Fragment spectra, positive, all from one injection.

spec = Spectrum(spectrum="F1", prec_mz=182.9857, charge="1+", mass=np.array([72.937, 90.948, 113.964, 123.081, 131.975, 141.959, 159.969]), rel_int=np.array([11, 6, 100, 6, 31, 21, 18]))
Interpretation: Likely inorganic or metal-containing ion. (p = 0.80). It comes off at 2.8 min.

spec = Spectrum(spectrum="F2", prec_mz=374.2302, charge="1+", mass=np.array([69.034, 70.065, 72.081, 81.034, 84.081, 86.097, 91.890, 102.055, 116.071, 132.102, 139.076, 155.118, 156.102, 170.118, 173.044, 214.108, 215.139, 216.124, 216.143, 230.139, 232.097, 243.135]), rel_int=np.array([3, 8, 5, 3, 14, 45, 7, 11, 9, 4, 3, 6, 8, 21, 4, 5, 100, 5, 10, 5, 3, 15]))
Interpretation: Ion C17H32N3O6+, likely [M+H]+ of C17H31N3O6; structure open. (p = 0.88). It comes off at 2.8 min.
Assigned peaks: 243.135 C11H19N2O4+; 230.139 C11H20NO4+; 216.124 C10H18NO4+; 215.139 C10H19N2O3+; 214.108 C10H16NO4+; 170.118 C9H16NO2+; 156.102 C8H14NO2+; 155.118 C8H15N2O+; 132.102 C6H14NO2+; 116.071 C5H10NO2+; 102.055 C4H8NO2+; 86.097 C5H12N+; 84.081 C5H10N+; 72.081 C4H10N+; 70.065 C4H8N+

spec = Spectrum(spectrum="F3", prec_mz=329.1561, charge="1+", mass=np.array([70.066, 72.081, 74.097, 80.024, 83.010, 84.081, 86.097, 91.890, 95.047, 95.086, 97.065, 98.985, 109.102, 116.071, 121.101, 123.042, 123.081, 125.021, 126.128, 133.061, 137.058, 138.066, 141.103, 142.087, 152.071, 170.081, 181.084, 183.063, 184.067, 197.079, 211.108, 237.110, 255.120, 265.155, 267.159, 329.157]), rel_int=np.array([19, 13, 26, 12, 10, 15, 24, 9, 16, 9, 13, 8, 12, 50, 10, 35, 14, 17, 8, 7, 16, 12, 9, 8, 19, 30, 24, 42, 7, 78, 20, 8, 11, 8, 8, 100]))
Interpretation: Fragments with one fitting formula: 138.066 C6H8N3O+, 126.128 C8H16N+, 121.101 C9H13+, 116.071 C5H10NO2+, 109.102 C8H13+, 95.086 C7H11+, 86.097 C5H12N+, 84.081 C5H10N+, 74.097 C4H12N+, 72.081 C4H10N+, 70.066 C4H8N+. Formula: undetermined. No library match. It comes off at 2.8 min.

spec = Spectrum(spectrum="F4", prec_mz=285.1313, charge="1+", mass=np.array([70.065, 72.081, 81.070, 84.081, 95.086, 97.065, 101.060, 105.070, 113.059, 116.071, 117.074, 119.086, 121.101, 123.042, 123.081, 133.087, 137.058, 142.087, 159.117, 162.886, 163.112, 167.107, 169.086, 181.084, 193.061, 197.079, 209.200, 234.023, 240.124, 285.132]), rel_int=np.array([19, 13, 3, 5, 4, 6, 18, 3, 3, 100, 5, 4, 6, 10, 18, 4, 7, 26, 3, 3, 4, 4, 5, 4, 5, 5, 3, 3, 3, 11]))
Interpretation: Fragments with one fitting formula: 142.087 C7H12NO2+, 121.101 C9H13+, 116.071 C5H10NO2+, 101.060 C5H9O2+, 97.065 C6H9O+, 84.081 C5H10N+, 72.081 C4H10N+, 70.065 C4H8N+. Formula: undetermined. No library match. It comes off at 2.8 min.

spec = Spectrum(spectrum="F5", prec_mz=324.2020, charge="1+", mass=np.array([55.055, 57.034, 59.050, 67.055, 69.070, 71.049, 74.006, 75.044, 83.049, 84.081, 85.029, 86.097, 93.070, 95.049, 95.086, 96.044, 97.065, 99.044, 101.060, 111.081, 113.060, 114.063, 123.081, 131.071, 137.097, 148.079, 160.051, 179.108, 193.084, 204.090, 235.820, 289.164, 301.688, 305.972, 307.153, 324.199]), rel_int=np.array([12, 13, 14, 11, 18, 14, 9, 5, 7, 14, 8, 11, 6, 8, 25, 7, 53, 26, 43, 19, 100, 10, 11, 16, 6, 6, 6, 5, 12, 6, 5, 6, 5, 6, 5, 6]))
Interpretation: Ion C14H30NO7+, likely [M+NH4]+ of C14H26O7; structure open. (p = 0.88). It comes off at 2.8 min.
Assigned peaks: 324.199 C14H30NO7+ precursor; 289.164 C14H25O6+; 179.108 C11H15O2+; 137.097 C9H13O+; 131.071 C6H11O3+; 123.081 C8H11O+; 113.060 C6H9O2+; 111.081 C7H11O+; 101.060 C5H9O2+; 99.044 C5H7O2+; 97.065 C6H9O+; 95.086 C7H11+; 95.049 C6H7O+; 93.070 C7H9+; 85.029 C4H5O2+; 83.049 C5H7O+; 75.044 C3H7O2+; 71.049 C4H7O+; 69.070 C5H9+; 67.055 C5H7+; 59.050 C3H7O+; 57.034 C3H5O+; 55.055 C4H7+

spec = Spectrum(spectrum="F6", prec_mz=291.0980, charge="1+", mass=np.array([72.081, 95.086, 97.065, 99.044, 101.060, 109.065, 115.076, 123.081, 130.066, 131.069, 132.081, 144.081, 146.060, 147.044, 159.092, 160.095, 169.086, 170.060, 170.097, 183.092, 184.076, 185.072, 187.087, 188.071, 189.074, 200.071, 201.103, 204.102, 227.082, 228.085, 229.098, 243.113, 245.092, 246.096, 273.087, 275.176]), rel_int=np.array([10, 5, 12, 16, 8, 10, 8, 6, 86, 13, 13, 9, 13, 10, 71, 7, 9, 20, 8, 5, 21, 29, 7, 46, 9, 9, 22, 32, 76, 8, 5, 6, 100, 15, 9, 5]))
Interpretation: Tentatively Malonyltryptophan, O=C(O)CC(=O)NC(Cc1c[nH]c2ccccc12)C(=O)O (C14H14N2O5, [M+H]+). Likely class: Carboxylic acids and derivatives. (p = 0.51). It comes off at 2.8 min.
Assigned peaks: 273.087 C14H13N2O4+; 245.092 C13H13N2O3+; 229.098 C13H13N2O2+; 227.082 C13H11N2O2+; 204.102 C12H14NO2+; 201.103 C12H13N2O+; 200.071 C12H10NO2+; 188.071 C11H10NO2+; 187.087 C11H11N2O+; 185.072 C11H9N2O+; 184.076 C12H10NO+; 183.092 C12H11N2+; 170.097 C12H12N+; 170.060 C11H8NO+; 159.092 C10H11N2+; 147.044 C9H7O2+; 146.060 C9H8NO+; 144.081 C10H10N+; 132.081 C9H10N+; 130.066 C9H8N+; 123.081 C8H11O+; 115.076 C6H11O2+; 109.065 C7H9O+; 101.060 C5H9O2+; 99.044 C5H7O2+; 97.065 C6H9O+; 95.086 C7H11+; 72.081 C4H10N+
Ranked candidates for C14H14N2O5 [M+H]+: 51% Malonyltryptophan, O=C(O)CC(=O)NC(Cc1c[nH]c2ccccc12)C(=O)O; 49% other

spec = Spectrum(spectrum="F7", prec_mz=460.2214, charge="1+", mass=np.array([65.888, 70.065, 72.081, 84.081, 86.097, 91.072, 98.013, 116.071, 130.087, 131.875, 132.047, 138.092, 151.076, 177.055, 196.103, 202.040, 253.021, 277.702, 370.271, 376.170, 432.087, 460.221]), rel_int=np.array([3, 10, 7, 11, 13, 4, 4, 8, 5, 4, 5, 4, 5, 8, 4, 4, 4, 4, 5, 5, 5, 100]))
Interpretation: Tentatively Dicoumaroyl Spermidine, O=C(C=Cc1ccc(O)cc1)NCCCCNCCCNC(=O)C=Cc1ccc(O)cc1 or a related isomer (C25H31N3O4, [M+Na]+). Another ion of the same compound would help confirm this. (p = 0.58). It comes off at 2.8 min.
Assigned peaks: 460.221 C25H31N3NaO4+ precursor; 177.055 C10H9O3+; 151.076 C9H11O2+; 138.092 C8H12NO+; 130.087 C6H12NO2+; 116.071 C5H10NO2+; 86.097 C5H12N+; 84.081 C5H10N+; 72.081 C4H10N+; 70.065 C4H8N+

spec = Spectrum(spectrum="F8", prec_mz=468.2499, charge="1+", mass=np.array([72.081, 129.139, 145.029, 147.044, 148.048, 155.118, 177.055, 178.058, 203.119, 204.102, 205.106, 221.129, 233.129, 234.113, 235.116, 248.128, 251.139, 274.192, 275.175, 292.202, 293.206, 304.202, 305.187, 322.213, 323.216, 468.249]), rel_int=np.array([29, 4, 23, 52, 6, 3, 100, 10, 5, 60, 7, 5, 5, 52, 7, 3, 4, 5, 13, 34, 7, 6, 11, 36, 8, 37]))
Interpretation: Tentatively COc1cc(C=CC(=O)NCCCCN(CCCN)C(=O)C=Cc2ccc(O)cc2)ccc1O or a related isomer (C26H33N3O5, [M+H]+). Likely class: Cinnamic acids and derivatives. (p = 0.53). It comes off at 2.8 min.
Assigned peaks: 468.249 C26H34N3O5+ precursor; 322.213 C17H28N3O3+; 305.187 C17H25N2O3+; 304.202 C17H26N3O2+; 292.202 C16H26N3O2+; 275.175 C16H23N2O2+; 274.192 C16H24N3O+; 234.113 C13H16NO3+; 233.129 C13H17N2O2+; 221.129 C12H17N2O2+; 204.102 C12H14NO2+; 203.119 C12H15N2O+; 177.055 C10H9O3+; 147.044 C9H7O2+; 145.029 C9H5O2+; 72.081 C4H10N+
Ranked candidates for C26H33N3O5 [M+H]+: 12% COc1cc(C=CC(=O)NCCCCN(CCCN)C(=O)C=Cc2ccc(O)cc2)ccc1O; 11% COc1cc(C=CC(=O)NCCCCNCCCNC(=O)C=Cc2ccc(O)cc2)ccc1O; 10% COc1cc(C=CC(=O)N(CCCCN)CCCNC(=O)C=Cc2ccc(O)cc2)ccc1O; 5% COc1cc(C=CC(=O)NCCCNCCCCNC(=O)C=Cc2ccc(O)cc2)ccc1O; 62% other

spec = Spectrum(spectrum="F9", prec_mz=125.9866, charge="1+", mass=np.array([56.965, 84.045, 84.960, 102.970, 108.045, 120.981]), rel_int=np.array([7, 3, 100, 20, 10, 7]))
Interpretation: Probably not a sample metabolite as such: calcium adduct ion, CaC3H4NO2+. (p = 0.65). It comes off at 2.8 min.

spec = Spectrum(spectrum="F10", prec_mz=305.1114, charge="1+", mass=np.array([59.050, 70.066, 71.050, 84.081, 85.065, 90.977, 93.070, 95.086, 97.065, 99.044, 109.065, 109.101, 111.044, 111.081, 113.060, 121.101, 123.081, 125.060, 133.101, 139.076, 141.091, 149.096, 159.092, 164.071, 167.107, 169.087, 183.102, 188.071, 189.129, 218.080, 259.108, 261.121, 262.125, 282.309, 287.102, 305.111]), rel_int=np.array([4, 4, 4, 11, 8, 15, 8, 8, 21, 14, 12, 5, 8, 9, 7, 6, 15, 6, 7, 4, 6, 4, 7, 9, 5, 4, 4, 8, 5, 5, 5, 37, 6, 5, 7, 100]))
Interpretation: Ion formula probably C13H18N2NaO5+. (p = 0.58). It comes off at 2.9 min.
Assigned peaks: 305.111 C13H18N2NaO5+ precursor; 287.102 C13H16N2NaO4+; 261.121 C12H18N2NaO3+; 218.080 C10H13NNaO3+; 188.071 C11H10NO2+; 183.102 C10H15O3+; 169.087 C9H13O3+; 167.107 C10H15O2+; 164.071 C9H10NO2+; 159.092 C10H11N2+; 149.096 C10H13O+; 141.091 C8H13O2+; 139.076 C8H11O2+; 133.101 C10H13+; 125.060 C7H9O2+; 123.081 C8H11O+; 121.101 C9H13+; 113.060 C6H9O2+; 111.081 C7H11O+; 111.044 C6H7O2+; 109.101 C8H13+; 109.065 C7H9O+; 99.044 C5H7O2+; 97.065 C6H9O+; 95.086 C7H11+; 93.070 C7H9+; 85.065 C5H9O+; 84.081 C5H10N+; 71.050 C4H7O+; 70.066 C4H8N+; 59.050 C3H7O+

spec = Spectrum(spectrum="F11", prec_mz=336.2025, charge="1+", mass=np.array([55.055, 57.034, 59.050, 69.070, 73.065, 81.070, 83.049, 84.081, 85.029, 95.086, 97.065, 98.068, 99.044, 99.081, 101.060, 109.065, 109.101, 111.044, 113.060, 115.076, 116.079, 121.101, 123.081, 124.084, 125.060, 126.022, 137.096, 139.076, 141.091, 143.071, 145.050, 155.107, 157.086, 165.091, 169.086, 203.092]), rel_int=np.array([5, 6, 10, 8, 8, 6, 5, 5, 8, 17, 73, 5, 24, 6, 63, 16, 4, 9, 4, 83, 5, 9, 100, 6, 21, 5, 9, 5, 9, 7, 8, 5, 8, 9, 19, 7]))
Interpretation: Ion C15H30NO7+, likely [M+NH4]+ of C15H26O7; structure open. (p = 0.88). It comes off at 2.9 min.
Assigned peaks: 203.092 C9H15O5+; 169.086 C9H13O3+; 165.091 C10H13O2+; 157.086 C8H13O3+; 155.107 C9H15O2+; 145.050 C6H9O4+; 143.071 C7H11O3+; 141.091 C8H13O2+; 139.076 C8H11O2+; 137.096 C9H13O+; 125.060 C7H9O2+; 123.081 C8H11O+; 121.101 C9H13+; 115.076 C6H11O2+; 113.060 C6H9O2+; 111.044 C6H7O2+; 109.101 C8H13+; 109.065 C7H9O+; 101.060 C5H9O2+; 99.081 C6H11O+; 99.044 C5H7O2+; 97.065 C6H9O+; 95.086 C7H11+; 85.029 C4H5O2+; 83.049 C5H7O+; 81.070 C6H9+; 73.065 C4H9O+; 69.070 C5H9+; 59.050 C3H7O+; 57.034 C3H5O+; 55.055 C4H7+

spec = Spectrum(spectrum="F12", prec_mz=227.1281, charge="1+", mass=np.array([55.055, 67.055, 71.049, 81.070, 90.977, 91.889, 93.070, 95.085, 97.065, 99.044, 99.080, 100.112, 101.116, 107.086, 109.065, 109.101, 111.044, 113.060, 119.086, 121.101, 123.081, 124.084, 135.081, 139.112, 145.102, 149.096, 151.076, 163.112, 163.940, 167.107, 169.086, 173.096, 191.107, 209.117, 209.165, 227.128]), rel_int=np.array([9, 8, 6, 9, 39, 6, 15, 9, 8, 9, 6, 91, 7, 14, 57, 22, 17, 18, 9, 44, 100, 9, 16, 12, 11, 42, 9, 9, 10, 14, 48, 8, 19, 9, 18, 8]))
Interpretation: Ion C12H19O4+, likely [M+H]+ of C12H18O4; structure open. (p = 0.81). It comes off at 2.9 min.
Assigned peaks: 227.128 C12H19O4+ precursor; 209.117 C12H17O3+; 191.107 C12H15O2+; 173.096 C12H13O+; 169.086 C9H13O3+; 167.107 C10H15O2+; 163.112 C11H15O+; 151.076 C9H11O2+; 149.096 C10H13O+; 145.102 C11H13+; 139.112 C9H15O+; 135.081 C9H11O+; 123.081 C8H11O+; 121.101 C9H13+; 119.086 C9H11+; 113.060 C6H9O2+; 111.044 C6H7O2+; 109.101 C8H13+; 109.065 C7H9O+; 107.086 C8H11+; 99.080 C6H11O+; 99.044 C5H7O2+; 97.065 C6H9O+; 95.085 C7H11+; 93.070 C7H9+; 81.070 C6H9+; 71.049 C4H7O+; 67.055 C5H7+; 55.055 C4H7+

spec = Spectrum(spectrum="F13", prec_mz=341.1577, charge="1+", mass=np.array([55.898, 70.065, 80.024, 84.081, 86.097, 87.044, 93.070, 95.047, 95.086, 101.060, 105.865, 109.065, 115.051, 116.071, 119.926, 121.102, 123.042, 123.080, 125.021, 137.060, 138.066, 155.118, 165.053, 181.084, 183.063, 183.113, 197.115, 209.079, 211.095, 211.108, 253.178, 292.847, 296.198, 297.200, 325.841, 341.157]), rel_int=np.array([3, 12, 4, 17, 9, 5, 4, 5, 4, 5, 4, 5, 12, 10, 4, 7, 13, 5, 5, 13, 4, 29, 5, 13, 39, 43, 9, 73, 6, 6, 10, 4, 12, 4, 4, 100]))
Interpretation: Fragments with one fitting formula: 155.118 C8H15N2O+, 121.102 C9H13+, 116.071 C5H10NO2+, 115.051 C4H7N2O2+, 109.065 C7H9O+, 95.086 C7H11+, 93.070 C7H9+, 87.044 C4H7O2+, 86.097 C5H12N+, 84.081 C5H10N+, 80.024 C3H2N3+, 70.065 C4H8N+. Ranked ion formulas (unconfirmed): C13H21N6O5+, score 0.11. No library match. It comes off at 2.9 min.

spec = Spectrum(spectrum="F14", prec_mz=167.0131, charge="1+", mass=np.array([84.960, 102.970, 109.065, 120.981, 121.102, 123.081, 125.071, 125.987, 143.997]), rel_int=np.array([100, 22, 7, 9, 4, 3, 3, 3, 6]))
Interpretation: Likely inorganic or metal-containing ion. (p = 0.80). It comes off at 2.9 min.

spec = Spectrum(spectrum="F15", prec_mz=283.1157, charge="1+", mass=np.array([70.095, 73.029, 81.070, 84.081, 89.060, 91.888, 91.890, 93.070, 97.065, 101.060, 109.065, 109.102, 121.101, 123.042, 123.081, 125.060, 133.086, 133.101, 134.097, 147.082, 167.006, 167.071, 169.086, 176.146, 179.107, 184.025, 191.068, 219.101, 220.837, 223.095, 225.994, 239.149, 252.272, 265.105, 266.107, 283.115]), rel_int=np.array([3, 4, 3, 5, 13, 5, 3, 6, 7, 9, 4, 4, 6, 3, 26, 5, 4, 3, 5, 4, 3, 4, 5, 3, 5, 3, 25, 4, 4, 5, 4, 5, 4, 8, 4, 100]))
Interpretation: Precursor loses H2O to 265.105, C2H4O2 to 223.095. Fragments with one fitting formula: 134.097 C9H12N+, 133.101 C10H13+, 133.086 C6H13O3+, 123.081 C8H11O+, 121.101 C9H13+, 109.102 C8H13+, 109.065 C7H9O+, 93.070 C7H9+, 89.060 C4H9O2+, 84.081 C5H10N+, 81.070 C6H9+, 73.029 C3H5O2+. Formula: undetermined. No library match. It comes off at 2.9 min.

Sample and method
Sample origin: Mus musculus
Acquired on: Q Exactive
Treatment: mono-colonized with Bacteroides vulgatus
Material: feces
Dataset: Mono-Colonized GF Reporter Mice
